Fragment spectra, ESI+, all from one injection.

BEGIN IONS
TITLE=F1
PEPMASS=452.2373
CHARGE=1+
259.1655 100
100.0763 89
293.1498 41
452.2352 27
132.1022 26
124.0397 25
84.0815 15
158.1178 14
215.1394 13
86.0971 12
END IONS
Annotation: Tentative composition C22H34N3O7+. Confidence 0.56. Retention time: 294 s.
Peak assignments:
  84.0815 C5H10N+
  86.0971 C5H12N+
  100.0763 C5H10NO+
  124.0397 C6H6NO2+
  132.1022 C6H14NO2+
  158.1178 C8H16NO2+
  215.1394 C10H19N2O3+
  259.1655 C12H23N2O4+ (loss of C10H11NO3)
  293.1498 C15H21N2O4+ (loss of C7H13NO3)
  452.2352 C22H34N3O7+ (precursor)

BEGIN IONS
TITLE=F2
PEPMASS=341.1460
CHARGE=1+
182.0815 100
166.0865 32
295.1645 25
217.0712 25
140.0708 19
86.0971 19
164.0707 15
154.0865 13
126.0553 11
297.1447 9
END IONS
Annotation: Fragments with one fitting formula: 154.0865 C8H12NO2+, 140.0708 C7H10NO2+, 126.0553 C6H8NO2+, 86.0971 C5H12N+. Commonly read as 86.0971 (leucine or isoleucine immonium), though other structures fit. Formula candidates: C14H21N4O6+, score 0.28. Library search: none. Retention time: 300 s.

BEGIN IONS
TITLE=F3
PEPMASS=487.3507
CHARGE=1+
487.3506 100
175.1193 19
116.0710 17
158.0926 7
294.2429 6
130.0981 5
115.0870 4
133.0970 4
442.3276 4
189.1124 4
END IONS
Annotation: Fragments with one fitting formula: 158.0926 C6H12N3O2+, 133.0970 C5H13N2O2+, 116.0710 C5H10NO2+, 115.0870 C5H11N2O+. Formula candidates: C24H47N4O6+, score 0.24. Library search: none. Retention time: 308 s.

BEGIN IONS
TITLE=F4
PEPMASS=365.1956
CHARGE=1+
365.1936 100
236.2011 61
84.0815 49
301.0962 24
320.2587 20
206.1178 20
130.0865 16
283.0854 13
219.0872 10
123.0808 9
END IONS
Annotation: Fragments with one fitting formula: 130.0865 C6H12NO2+, 123.0808 C8H11O+, 84.0815 C5H10N+. Commonly read as 84.0815 (lysine or pipecolate immonium), though other structures fit. Formula: undetermined. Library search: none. Retention time: 300 s.

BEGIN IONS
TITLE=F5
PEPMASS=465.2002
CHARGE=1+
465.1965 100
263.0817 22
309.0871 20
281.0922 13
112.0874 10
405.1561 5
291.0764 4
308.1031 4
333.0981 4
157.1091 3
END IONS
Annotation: Fragments with one fitting formula: 112.0874 C5H10N3+. Formula: undetermined. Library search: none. Retention time: 304 s.

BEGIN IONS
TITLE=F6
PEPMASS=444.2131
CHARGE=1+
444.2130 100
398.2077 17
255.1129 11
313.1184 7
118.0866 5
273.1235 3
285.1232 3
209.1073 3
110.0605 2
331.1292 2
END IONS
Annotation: Tentatively CC(C)CC(NC(Cc1cncn1C(Cc1ccccc1)C1=COCO1)C(=O)O)C(=O)O or a related isomer (C23H29N3O6, [M+H]+). Confidence 0.51. Retention time: 294 s.
Peak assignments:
  110.0605 C6H8NO+
  118.0866 C5H12NO2+
  209.1073 C14H13N2+
  255.1129 C15H15N2O2+ (loss of C8H15NO4)
  273.1235 C15H17N2O3+ (loss of C8H13NO3)
  285.1232 C16H17N2O3+ (loss of C7H13NO3)
  313.1184 C17H17N2O4+ (loss of C6H13NO2)
  331.1292 C17H19N2O5+ (loss of C6H11NO)
  398.2077 C22H28N3O4+ (loss of CH2O2)
  444.2130 C23H30N3O6+ (precursor)
Possible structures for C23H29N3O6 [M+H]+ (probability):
  CC(C)CC(NC(Cc1cncn1C(Cc1ccccc1)C1=COCO1)C(=O)O)C(=O)O: 0.51
  something else: 0.49

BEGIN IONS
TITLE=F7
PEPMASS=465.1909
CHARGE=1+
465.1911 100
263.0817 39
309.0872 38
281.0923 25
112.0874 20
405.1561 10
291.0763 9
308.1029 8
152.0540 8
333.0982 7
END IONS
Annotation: Fragments with one fitting formula: 112.0874 C5H10N3+. Formula candidates: C21H30N4O6P+, score 0.11. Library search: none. Retention time: 305 s.

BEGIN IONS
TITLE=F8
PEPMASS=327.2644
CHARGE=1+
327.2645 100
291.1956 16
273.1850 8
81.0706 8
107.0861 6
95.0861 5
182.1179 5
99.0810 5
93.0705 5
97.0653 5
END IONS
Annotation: Fragments with one fitting formula: 107.0861 C8H11+, 99.0810 C6H11O+, 97.0653 C6H9O+, 95.0861 C7H11+, 93.0705 C7H9+, 81.0706 C6H9+. Formula: undetermined. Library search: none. Retention time: 297 s.

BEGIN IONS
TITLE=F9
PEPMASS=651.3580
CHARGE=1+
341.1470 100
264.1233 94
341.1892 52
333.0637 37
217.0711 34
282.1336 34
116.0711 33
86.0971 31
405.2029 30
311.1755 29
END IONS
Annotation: Likely formula C32H50N4O10 ([M+H]+, ion C32H51N4O10+). This scan alone may not settle the call. Confidence 0.74. Retention time: 308 s.
Peak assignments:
  86.0971 C5H12N+
  116.0711 C5H10NO2+
  217.0711 C9H13O6+
  264.1233 C14H18NO4+
  282.1336 C14H20NO5+
  311.1755 C19H23N2O2+
  341.1470 C14H21N4O6+
  341.1892 C23H23N3+•
  405.2029 C21H29N2O6+

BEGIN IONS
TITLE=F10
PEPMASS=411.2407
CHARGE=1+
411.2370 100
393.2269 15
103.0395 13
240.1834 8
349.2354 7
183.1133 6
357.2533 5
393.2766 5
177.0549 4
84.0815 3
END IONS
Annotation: Fragments with one fitting formula: 103.0395 C4H7O3+, 84.0815 C5H10N+. Commonly read as 84.0815 (lysine or pipecolate immonium), though other structures fit. Formula: undetermined. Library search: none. Retention time: 308 s.

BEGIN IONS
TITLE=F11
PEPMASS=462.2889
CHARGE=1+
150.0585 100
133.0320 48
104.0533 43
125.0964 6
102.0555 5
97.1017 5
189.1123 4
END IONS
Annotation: Tentative composition C23H44NO6S+. Confidence 0.72. Retention time: 302 s.
Peak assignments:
  97.1017 C7H13+
  102.0555 C4H8NO2+
  104.0533 C4H10NS+
  125.0964 C8H13O+
  133.0320 C5H9O2S+
  150.0585 C5H12NO2S+
  189.1123 C9H17O4+

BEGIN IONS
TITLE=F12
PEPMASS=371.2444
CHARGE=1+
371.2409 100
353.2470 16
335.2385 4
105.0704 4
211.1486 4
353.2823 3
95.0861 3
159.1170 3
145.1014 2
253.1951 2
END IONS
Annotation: Fragments with one fitting formula: 159.1170 C12H15+, 145.1014 C11H13+, 105.0704 C8H9+, 95.0861 C7H11+. Formula: undetermined. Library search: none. Retention time: 307 s.

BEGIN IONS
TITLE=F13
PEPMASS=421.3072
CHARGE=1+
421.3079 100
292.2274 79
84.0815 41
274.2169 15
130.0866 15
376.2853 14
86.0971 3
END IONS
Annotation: Tentative composition C24H41N2O4+. Confidence 0.73. Retention time: 297 s.
Peak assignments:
  84.0815 C5H10N+
  130.0866 C6H12NO2+
  274.2169 C18H28NO+ (loss of C6H13NO3)
  292.2274 C18H30NO2+ (loss of C6H11NO2)
  376.2853 C23H38NO3+ (loss of CH3NO)
  421.3079 C24H41N2O4+ (precursor)

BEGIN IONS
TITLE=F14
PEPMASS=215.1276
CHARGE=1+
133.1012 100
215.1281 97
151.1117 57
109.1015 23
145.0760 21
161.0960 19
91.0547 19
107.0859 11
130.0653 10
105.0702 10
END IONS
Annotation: Tentatively the lipid FA 11:2;O2 (C11H18O4, [M+H]+). Confidence 0.60. Retention time: 302 s.
Peak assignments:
  91.0547 C7H7+ (loss of C4H12O4)
  105.0702 C8H9+ (loss of C3H10O4)
  107.0859 C8H11+ (loss of C3H8O4)
  109.1015 C8H13+ (loss of C3H6O4)
  133.1012 C10H13+ (loss of CH6O4)
  151.1117 C10H15O+ (loss of CH2O2 + H2O)
  161.0960 C11H13O+ (loss of 3 H2O)
  215.1281 C11H19O4+ (precursor)

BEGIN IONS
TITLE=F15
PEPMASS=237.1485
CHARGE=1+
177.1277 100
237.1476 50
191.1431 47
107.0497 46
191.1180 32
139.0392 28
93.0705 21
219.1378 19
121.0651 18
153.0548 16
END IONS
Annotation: Mass differences fit H2O to 219.1378, CH2O2 to 191.1431, C2H4O2 to 177.1277. Fragments with one fitting formula: 153.0548 C8H9O3+, 139.0392 C7H7O3+, 121.0651 C8H9O+, 107.0497 C7H7O+, 93.0705 C7H9+. Formula: undetermined. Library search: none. Retention time: 299 s.

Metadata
Organism or sample type: Mus musculus
MS platform: Q Exactive
Preparation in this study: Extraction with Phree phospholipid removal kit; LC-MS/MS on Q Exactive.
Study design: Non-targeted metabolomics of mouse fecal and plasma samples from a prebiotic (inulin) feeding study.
Sample: material: feces; treatment: inulin prebiotic; extract: Phree phospholipid removal kit
Title: Plasma and Fecal Samples
Keywords: metabolomics, plasma
Repository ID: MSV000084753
